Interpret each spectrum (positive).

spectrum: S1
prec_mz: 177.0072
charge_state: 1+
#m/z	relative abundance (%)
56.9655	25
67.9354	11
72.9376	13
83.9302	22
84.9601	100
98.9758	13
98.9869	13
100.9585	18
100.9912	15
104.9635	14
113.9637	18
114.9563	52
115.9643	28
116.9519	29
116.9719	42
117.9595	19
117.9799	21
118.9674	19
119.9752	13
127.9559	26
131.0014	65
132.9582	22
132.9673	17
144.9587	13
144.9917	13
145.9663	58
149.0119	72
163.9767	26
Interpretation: Likely inorganic or metal-containing ion. (p = 0.65). Eluted at 4.8 min.

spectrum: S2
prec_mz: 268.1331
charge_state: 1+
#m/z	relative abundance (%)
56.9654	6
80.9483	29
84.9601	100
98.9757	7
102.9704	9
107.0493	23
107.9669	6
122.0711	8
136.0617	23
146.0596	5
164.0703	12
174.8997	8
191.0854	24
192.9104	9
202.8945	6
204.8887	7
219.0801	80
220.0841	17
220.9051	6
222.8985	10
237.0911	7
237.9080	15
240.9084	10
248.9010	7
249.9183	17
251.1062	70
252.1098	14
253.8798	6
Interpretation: Ion formula C17H18NO2+; adduct and structure open. Eluted at 4.8 min.

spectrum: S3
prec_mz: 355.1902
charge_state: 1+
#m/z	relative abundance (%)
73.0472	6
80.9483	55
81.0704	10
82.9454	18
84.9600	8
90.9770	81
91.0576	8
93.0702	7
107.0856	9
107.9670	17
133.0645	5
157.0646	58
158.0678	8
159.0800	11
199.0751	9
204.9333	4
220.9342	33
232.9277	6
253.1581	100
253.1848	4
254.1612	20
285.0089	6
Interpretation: Ion C22H27O4+, likely [M+H]+ of C22H26O4; structure open. Much of the strong signal is not assigned to this ion. Eluted at 4.8 min.

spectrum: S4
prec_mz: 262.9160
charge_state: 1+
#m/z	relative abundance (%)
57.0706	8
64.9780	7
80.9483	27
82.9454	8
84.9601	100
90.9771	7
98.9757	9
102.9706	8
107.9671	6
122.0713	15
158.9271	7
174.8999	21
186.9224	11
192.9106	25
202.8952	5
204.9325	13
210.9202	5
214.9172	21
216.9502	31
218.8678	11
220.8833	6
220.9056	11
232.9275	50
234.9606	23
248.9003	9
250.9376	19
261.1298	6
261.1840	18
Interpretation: Likely inorganic or metal-containing ion. (p = 0.80). Eluted at 4.8 min.

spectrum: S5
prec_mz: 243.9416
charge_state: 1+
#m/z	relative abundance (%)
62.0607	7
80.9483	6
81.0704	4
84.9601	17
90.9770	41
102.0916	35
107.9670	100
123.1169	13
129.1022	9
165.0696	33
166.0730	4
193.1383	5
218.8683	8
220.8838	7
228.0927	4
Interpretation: No annotation. Eluted at 4.8 min.

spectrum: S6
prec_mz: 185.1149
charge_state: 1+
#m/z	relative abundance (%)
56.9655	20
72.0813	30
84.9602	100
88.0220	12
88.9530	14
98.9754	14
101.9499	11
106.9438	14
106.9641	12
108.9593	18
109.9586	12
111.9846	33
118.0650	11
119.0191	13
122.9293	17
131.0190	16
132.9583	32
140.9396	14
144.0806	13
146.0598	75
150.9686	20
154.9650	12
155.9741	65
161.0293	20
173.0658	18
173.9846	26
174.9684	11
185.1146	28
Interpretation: No confident match or formula. Eluted at 4.8 min.

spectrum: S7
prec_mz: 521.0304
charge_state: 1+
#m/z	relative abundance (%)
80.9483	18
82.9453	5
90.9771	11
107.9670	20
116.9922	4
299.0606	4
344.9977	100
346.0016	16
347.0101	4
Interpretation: Precursor loses C6H8O6 to 344.9977. Eluted at 4.8 min.

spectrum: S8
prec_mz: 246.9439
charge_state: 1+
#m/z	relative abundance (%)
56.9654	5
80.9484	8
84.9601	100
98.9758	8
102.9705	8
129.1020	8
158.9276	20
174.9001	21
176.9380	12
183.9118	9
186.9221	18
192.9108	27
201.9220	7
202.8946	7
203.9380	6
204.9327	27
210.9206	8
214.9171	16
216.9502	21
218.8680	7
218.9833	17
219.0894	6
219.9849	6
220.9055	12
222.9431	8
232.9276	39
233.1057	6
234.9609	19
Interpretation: Likely inorganic or metal-containing ion. (p = 0.80). Eluted at 4.8 min.

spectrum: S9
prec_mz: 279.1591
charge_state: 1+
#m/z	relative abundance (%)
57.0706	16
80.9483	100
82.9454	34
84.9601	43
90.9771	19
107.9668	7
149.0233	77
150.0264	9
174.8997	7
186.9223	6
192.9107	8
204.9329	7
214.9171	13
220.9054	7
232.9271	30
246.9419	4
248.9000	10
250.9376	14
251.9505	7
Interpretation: Ion C16H23O4+, likely [M+H]+ of C16H22O4; structure open. Much of the strong signal is not assigned to this ion. Eluted at 4.9 min.

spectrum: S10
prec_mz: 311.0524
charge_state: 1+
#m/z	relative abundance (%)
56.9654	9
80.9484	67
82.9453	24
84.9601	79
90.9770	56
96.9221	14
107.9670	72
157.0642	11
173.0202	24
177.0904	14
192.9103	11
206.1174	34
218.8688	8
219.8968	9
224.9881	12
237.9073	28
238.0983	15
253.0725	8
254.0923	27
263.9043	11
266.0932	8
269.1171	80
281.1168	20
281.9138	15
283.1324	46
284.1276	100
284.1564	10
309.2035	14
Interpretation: Likely inorganic or metal-containing ion. This scan alone may not settle the call. (p = 0.78). Eluted at 4.9 min.

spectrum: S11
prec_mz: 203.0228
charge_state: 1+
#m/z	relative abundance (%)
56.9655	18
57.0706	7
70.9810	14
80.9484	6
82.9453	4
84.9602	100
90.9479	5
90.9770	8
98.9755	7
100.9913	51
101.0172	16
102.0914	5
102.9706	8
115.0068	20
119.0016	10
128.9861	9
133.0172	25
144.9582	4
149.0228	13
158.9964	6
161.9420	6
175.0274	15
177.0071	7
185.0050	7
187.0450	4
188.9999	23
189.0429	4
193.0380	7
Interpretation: Reads as calcium adduct ion (CaC6H11O5+). (p = 0.80). Eluted at 4.9 min.

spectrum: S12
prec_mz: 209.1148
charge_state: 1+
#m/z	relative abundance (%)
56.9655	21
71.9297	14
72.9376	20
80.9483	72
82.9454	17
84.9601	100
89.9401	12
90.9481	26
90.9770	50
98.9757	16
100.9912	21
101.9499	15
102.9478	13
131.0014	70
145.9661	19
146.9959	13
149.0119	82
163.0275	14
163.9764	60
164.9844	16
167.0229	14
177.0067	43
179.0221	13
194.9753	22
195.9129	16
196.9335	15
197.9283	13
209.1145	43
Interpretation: Best ion formula, uncertain: C10H18NaO3+. The call may need more than this one scan. Much of the strong signal is not assigned to this ion. Eluted at 4.9 min.

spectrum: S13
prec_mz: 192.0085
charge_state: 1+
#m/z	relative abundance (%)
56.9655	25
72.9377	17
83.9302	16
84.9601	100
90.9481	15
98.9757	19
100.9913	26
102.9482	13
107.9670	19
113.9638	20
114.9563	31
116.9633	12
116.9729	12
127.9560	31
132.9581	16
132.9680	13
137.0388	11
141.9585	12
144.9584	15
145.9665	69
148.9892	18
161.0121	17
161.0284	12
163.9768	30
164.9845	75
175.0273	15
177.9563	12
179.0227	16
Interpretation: Likely inorganic or metal-containing ion. (p = 0.80). Eluted at 4.9 min.

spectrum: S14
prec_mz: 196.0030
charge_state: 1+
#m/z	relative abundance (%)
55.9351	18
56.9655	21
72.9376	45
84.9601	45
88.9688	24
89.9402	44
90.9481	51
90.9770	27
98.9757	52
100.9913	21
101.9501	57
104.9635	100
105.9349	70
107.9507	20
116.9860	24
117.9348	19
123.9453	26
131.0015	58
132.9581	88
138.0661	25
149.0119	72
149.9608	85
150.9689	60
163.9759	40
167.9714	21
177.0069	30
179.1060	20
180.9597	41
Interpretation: Likely inorganic or metal-containing ion. (p = 0.80). Eluted at 4.9 min.

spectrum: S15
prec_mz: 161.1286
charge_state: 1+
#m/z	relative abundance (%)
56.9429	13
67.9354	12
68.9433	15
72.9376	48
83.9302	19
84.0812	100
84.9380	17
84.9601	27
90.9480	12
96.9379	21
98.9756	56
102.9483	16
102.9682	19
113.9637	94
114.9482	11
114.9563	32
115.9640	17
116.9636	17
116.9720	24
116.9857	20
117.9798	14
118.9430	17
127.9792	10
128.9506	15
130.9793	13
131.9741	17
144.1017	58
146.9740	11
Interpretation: Ion formula C7H17N2O2+; adduct and structure open. Much of the strong signal is not assigned to this ion. Eluted at 4.9 min.

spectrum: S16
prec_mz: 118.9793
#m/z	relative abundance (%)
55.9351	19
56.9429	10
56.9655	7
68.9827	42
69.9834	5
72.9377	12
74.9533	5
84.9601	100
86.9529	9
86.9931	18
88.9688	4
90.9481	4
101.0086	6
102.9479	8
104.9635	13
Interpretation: Likely inorganic or metal-containing ion. (p = 0.80). Eluted at 4.9 min.

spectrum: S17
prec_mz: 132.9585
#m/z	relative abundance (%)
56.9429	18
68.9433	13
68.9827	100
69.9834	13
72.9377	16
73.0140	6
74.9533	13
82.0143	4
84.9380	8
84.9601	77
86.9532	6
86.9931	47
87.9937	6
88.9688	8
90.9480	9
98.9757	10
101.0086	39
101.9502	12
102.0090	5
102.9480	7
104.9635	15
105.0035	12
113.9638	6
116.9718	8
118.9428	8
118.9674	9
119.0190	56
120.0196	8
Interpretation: Precursor loses CO to 104.9635, C2H4O2 to 72.9377, CH2O2 + H2O to 68.9433. Eluted at 4.9 min.

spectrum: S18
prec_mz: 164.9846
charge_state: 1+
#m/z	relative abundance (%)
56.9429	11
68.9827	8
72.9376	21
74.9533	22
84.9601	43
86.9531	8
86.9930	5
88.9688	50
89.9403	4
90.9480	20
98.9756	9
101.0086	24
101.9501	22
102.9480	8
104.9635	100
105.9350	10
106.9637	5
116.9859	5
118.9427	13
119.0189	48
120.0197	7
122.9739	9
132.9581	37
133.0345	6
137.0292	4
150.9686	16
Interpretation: Likely inorganic or metal-containing ion. (p = 0.80). Eluted at 4.9 min.

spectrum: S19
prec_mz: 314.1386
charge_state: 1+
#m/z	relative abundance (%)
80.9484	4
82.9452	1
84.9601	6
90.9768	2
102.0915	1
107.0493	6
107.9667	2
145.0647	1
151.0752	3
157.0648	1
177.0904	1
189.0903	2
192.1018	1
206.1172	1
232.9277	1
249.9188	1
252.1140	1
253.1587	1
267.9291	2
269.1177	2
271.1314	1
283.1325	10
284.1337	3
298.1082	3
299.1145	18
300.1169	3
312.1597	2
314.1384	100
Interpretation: Ion C18H20NO4+, likely [M+H]+ of C18H19NO4; structure open. Eluted at 4.9 min.

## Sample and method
Organism or sample type: Nelumbo nucifera
MS platform: Q Exactive
Study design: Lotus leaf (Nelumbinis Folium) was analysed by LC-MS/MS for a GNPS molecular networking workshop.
Method: Q Exactive
Material: leaf
Dataset: Workshop molecular network
Keywords: Lotus leaf (Nelumbinis Folium), GNPS
